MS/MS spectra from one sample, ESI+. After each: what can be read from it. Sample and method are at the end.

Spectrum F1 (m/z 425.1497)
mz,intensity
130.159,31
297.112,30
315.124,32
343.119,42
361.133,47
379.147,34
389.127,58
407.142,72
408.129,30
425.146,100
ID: Reads as calcium adduct ion (CaC16H32NO7Cl+). Elutes at 2.7 min.

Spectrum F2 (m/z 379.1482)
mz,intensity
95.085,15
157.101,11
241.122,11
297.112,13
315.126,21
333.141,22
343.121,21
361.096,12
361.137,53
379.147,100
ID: Mass differences fit H2O to 361.137. By mass alone: 157.101 C12H13+, 95.085 C7H11+. No confident formula. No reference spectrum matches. Elutes at 2.7 min.

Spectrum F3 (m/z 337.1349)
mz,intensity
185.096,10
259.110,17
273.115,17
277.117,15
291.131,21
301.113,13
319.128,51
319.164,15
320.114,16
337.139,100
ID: No confident formula. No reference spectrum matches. Elutes at 2.7 min.

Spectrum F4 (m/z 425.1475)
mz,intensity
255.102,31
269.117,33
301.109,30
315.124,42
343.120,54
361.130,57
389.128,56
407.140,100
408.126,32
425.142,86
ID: Reads as calcium adduct ion (CaC16H32NO7Cl+). Elutes at 2.7 min.

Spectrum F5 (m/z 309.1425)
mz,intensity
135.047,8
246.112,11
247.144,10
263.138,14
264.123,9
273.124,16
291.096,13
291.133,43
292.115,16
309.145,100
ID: Mass differences fit H2O to 291.133, CH2O2 to 263.138. No confident formula. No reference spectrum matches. Elutes at 2.7 min.

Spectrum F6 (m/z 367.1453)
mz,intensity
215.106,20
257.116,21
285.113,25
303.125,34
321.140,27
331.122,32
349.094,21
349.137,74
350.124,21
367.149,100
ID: Mass differences fit CH2O2 to 321.140. No confident formula. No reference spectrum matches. Elutes at 2.7 min.

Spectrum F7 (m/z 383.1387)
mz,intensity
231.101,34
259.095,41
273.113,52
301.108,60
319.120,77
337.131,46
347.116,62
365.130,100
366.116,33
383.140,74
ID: Reads as calcium adduct ion (CaC12H29N3O6S+). This scan alone may not settle the call. Elutes at 2.7 min.

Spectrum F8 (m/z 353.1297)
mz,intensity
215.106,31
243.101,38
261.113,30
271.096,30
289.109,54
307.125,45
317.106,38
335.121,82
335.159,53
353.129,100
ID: Reads as calcium adduct ion (CaC16H26N2O2Cl+). Elutes at 2.7 min.

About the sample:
Source given for the study: environmental samples
Mass spectrometer: Q Exactive
Sample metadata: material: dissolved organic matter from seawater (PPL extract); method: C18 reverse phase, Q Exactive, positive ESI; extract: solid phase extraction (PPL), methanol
Title: Lab ETNP 2017 and 2018
